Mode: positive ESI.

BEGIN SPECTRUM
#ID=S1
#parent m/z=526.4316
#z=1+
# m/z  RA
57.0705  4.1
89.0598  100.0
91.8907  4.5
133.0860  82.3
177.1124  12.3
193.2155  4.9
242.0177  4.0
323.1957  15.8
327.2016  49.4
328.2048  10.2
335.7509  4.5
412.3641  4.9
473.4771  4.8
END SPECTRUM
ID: Tentatively CCCCCCCCCCCCCOCCOCCOCCOCCOCCOCCOCCO or a related isomer (C27H56O8, [M+NH4]+). Class: Organooxygen compounds. A better scan would help confirm this. tR 6.2 min.
Candidates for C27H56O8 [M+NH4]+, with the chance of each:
  CCCCCCCCCCCCCOCCOCCOCCOCCOCCOCCOCCO: 65%
  CC(C)CCCCCCCCCCOCCOCCOCCOCCOCCOCCOCCO: 3%
  not listed: 32%
Fragment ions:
  327.2016: C14H31O8+ (loss of C13H29N)
  57.0705: C4H9+

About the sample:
Organism: Homo sapiens
Instrument: Q Exactive
Material: human milk
Repository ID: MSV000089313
